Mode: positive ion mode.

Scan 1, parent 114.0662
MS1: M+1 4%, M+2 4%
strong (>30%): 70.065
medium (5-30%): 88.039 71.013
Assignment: Ion C4H8N3O+, likely [M+H]+ of C4H7N3O; structure open. Retention 14.6 min. Energy setting: 53.

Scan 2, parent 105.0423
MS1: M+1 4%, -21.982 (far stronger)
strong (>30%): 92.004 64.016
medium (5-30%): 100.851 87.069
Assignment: Ion formula probably C4H6N2Na+. This scan alone may not settle the call. Much of the strong signal is not assigned to this ion. Retention 13.4 min. Energy setting: 53.

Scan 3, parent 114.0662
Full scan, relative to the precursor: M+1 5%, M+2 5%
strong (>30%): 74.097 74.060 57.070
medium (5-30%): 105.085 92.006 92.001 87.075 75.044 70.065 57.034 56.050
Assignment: The ion is C4H8N3O+. This scan alone may not settle the call. Much of the strong signal is not assigned to this ion. Retention 14.5 min. Energy setting: 53.

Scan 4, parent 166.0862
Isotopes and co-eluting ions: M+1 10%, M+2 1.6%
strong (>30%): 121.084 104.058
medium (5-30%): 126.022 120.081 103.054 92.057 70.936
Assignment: The ion is C9H12NO2+. Much of the strong signal is not assigned to this ion. Retention 12.9 min. Energy setting: 53.

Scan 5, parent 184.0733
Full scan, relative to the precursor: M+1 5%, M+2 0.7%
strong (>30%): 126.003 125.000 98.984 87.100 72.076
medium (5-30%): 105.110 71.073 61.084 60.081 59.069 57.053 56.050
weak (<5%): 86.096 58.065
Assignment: The ion is C5H15NO4P+. Much of the strong signal is not assigned to this ion. Retention 14.6 min. Energy setting: 53.

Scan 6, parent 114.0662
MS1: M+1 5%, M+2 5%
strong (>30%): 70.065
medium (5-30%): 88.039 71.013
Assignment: Ion C4H8N3O+, likely [M+H]+ of C4H7N3O; structure open. Retention 13.8 min. Energy setting: 53.

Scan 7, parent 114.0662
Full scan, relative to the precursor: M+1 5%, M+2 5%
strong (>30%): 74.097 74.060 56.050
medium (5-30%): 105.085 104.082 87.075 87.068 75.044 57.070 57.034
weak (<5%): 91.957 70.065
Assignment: The ion is C4H8N3O+. This scan alone may not settle the call. Much of the strong signal is not assigned to this ion. Retention 13.3 min. Energy setting: 53.

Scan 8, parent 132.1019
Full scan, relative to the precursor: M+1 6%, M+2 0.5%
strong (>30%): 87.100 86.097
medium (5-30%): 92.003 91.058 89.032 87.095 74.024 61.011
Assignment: Ion C6H14NO2+, likely [M+H]+ of C6H13NO2; structure open. Much of the strong signal is not assigned to this ion. Retention 12.7 min. Energy setting: 53.

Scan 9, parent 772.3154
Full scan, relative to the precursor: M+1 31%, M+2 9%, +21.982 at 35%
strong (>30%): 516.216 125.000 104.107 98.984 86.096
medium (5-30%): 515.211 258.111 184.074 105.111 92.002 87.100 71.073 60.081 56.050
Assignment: Small ions: 104.107 C5H14NO+, 86.096 C5H12N+, 60.081 C3H10N+, 56.050 C3H6N+. Possible markers: 104.107 (choline). No confident formula. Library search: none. Retention 13.5 min. Energy setting: 53.

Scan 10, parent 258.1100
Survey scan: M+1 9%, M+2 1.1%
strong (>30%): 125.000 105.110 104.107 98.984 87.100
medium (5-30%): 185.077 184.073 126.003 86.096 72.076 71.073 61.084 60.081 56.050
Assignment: The ion is C8H21NO6P+. Class: Glycerophospholipids. (p = 1.00). Retention 13.4 min. Energy setting: 53.
Fragment ions: 56.050 C3H6N+; 60.081 C3H10N+ (loss of C5H11O6P); 86.096 C5H12N+ (loss of C3H9O6P); 98.984 H4O4P+ (loss of C8H17NO2); 104.107 C5H14NO+ (loss of C3H7O5P); 125.000 C2H6O4P+ (loss of C6H15NO2); 184.073 C5H15NO4P+ (loss of C3H6O2)

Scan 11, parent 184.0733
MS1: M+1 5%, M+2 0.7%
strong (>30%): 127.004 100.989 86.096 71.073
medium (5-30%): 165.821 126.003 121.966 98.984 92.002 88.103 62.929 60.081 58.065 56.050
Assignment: The ion is C5H15NO4P+. Retention 14.6 min. Energy setting: 53.

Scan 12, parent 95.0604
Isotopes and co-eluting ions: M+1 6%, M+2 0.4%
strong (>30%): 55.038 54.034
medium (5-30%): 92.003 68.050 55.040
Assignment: The ion is C5H7N2+. Much of the strong signal is not assigned to this ion. Retention 13.3 min. Energy setting: 53.

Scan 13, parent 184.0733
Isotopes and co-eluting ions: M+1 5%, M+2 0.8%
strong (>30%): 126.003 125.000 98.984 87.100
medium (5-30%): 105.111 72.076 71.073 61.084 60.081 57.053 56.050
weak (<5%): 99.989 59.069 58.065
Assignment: The ion is C5H15NO4P+. Much of the strong signal is not assigned to this ion. Retention 14.9 min. Energy setting: 53.

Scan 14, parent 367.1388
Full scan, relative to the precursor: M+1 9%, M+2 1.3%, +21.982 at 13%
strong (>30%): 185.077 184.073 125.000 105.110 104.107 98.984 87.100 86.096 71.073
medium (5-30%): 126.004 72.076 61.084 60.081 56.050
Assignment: Ion formula probably C10H29N2O8P2+. (p = 0.58). Retention 14.6 min. Energy setting: 53.
Fragment ions: 56.050 C3H6N+; 60.081 C3H10N+; 86.096 C5H12N+; 98.984 H4O4P+; 104.107 C5H14NO+; 125.000 C2H6O4P+; 184.073 C5H15NO4P+ (loss of C5H14NO4P)

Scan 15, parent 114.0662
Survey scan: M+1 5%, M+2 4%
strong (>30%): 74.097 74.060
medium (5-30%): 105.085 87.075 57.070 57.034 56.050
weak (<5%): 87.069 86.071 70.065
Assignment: The ion is C4H8N3O+. This scan alone may not settle the call. Much of the strong signal is not assigned to this ion. Retention 14.8 min. Energy setting: 53.

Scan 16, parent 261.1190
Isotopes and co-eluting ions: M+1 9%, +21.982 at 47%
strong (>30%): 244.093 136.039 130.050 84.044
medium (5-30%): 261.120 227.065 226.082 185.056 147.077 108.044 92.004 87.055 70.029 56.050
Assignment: [M+H]+ of C9H16N4O5; a weak lead is Asn-Gln, NC(=O)CCC(NC(=O)C(N)CC(N)=O)C(=O)O or something close to it. Class: Carboxylic acids and derivatives. (p = 0.53). Retention 13.8 min. Energy setting: 53.
Possible structures for C9H16N4O5 [M+H]+ (probability): Asn-Gln, NC(=O)CCC(NC(=O)C(N)CC(N)=O)C(=O)O 0.53; Glutaminyl-asparagine, NC(=O)CCC(N)C(=O)NC(CC(N)=O)C(=O)O 0.10; not listed 0.37
Fragment ions: 56.050 C3H6N+; 70.029 C3H4NO+ (loss of C6H13N3O4); 84.044 C4H6NO+ (loss of C5H11N3O4); 87.055 C3H7N2O+ (loss of C6H10N2O4); 108.044 C6H6NO+ (loss of C3H11N3O4); 130.050 C5H8NO3+ (loss of C4H9N3O2); 136.039 C7H6NO2+ (loss of C2H11N3O3); 147.077 C5H11N2O3+ (loss of C4H6N2O2); 185.056 C7H9N2O4+ (loss of C2H8N2O); 226.082 C9H12N3O4+ (loss of H2O + NH3); 244.093 C9H14N3O5+ (loss of NH3); 261.120 precursor

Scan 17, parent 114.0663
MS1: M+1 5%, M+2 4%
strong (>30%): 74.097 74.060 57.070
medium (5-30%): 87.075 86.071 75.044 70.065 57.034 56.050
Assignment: The ion is C4H8N3O+. This scan alone may not settle the call. Much of the strong signal is not assigned to this ion. Retention 14.1 min. Energy setting: 53.

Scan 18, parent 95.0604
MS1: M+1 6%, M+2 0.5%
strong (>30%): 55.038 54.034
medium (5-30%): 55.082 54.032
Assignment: Ion formula probably C5H7N2+. Much of the strong signal is not assigned to this ion. Retention 12.9 min. Energy setting: 53.

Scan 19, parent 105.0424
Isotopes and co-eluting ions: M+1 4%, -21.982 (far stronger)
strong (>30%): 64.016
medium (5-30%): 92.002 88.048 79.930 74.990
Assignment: Ion formula probably C4H6N2Na+. (p = 0.51). Retention 12.7 min. Energy setting: 53.
Fragment ions: 64.016 C2H3NNa+ (loss of C2H3N)

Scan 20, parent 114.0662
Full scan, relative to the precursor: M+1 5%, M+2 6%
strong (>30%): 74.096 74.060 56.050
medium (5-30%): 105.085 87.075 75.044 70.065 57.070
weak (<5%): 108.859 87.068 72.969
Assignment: Ion formula probably C4H8N3O+. This scan alone may not settle the call. Retention 12.9 min. Energy setting: 53.

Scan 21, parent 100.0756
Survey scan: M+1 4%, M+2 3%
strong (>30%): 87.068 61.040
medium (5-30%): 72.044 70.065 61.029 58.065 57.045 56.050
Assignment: The ion is C5H10NO+. Much of the strong signal is not assigned to this ion. Retention 13.9 min. Energy setting: 53.

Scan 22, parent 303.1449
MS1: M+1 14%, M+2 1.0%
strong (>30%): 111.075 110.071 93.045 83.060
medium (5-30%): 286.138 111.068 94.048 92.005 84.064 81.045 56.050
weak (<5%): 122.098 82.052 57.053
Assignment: Ion C15H19N4O3+, likely [M+H]+ of C15H18N4O3; structure open. Class: Carboxylic acids and derivatives. (p = 0.98). Retention 13.0 min. Energy setting: 53.
Possible structures for C15H18N4O3 [M+H]+ (probability): Histidinyl-Phenylalanine, NC(Cc1cnc[nH]1)C(=O)NC(Cc1ccccc1)C(=O)O 0.15; not listed 0.85
Fragment ions: 56.050 C3H6N+; 81.045 C4H5N2+; 83.060 C4H7N2+; 93.045 C5H5N2+; 110.071 C5H8N3+ (loss of C10H11NO3)

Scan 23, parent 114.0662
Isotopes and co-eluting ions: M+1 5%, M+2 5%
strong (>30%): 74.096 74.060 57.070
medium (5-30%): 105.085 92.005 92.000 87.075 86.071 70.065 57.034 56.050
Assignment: The ion is C4H8N3O+. This scan alone may not settle the call. Much of the strong signal is not assigned to this ion. Retention 13.7 min. Energy setting: 53.

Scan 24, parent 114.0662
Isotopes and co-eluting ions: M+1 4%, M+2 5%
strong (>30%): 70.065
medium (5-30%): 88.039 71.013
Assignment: Ion C4H8N3O+, likely [M+H]+ of C4H7N3O; structure open. Retention 14.2 min. Energy setting: 53.

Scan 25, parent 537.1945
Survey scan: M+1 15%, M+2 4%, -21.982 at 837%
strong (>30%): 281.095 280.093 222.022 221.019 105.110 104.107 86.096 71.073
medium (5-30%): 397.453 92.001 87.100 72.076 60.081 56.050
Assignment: Likely Glycero-3-phosphocholine, C[N+](C)(C)CCOP(=O)([O-])OCC(O)CO (C8H20NO6P, [2M+Na]+). Class: Glycerophospholipids. This ion alone may not settle the call. (p = 0.85). Retention 13.5 min. Energy setting: 53.
Fragment ions: 56.050 C3H6N+; 60.081 C3H10N+ protonated trimethylamine; 86.096 C5H12N+; 104.107 C5H14NO+ choline; 280.093 C8H20NNaO6P+

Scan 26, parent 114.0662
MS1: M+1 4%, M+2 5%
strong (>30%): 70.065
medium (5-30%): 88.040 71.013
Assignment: Ion C4H8N3O+, likely [M+H]+ of C4H7N3O; structure open. Retention 13.1 min. Energy setting: 53.

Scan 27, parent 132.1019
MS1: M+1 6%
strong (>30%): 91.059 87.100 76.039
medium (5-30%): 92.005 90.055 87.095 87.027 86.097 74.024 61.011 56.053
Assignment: Ion C6H14NO2+, likely [M+H]+ of C6H13NO2; structure open. Much of the strong signal is not assigned to this ion. Retention 13.1 min. Energy setting: 53.

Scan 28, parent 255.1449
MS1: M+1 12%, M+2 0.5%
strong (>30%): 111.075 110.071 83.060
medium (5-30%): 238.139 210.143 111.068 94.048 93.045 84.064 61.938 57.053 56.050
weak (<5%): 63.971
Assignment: [M+H]+ of C11H18N4O3; a weak lead is valylhistidine, CC(C)C(N)C(=O)NC(Cc1cnc[nH]1)C(=O)O or something close to it. Class: Carboxylic acids and derivatives. (p = 0.52). Retention 14.9 min. Energy setting: 53.
Fragment ions: 56.050 C3H6N+ (loss of C8H13N3O3); 83.060 C4H7N2+ (loss of C7H12N2O3); 93.045 C5H5N2+ (loss of C6H14N2O3); 110.071 C5H8N3+ (loss of C6H11NO3)

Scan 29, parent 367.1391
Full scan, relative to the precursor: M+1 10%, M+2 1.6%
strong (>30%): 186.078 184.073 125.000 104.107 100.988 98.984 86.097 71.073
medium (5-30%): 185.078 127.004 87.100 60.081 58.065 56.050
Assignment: Ion formula probably C10H29N2O8P2+. (p = 0.68). Retention 14.6 min. Energy setting: 53.
Fragment ions: 56.050 C3H6N+; 58.065 C3H8N+; 60.081 C3H10N+; 86.097 C5H12N+; 98.984 H4O4P+; 104.107 C5H14NO+; 125.000 C2H6O4P+; 184.073 C5H15NO4P+ (loss of C5H14NO4P)

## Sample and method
Instrument: Thermo Q Exactive Orbitrap
Study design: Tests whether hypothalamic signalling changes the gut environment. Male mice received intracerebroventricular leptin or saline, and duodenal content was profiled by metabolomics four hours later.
This injection: run type: pooled QC; material: Duodenum; chromatography: HILIC; Merck SeQuant ZIC-HILIC (150 x 2.1 mm, 5 µm)
Project: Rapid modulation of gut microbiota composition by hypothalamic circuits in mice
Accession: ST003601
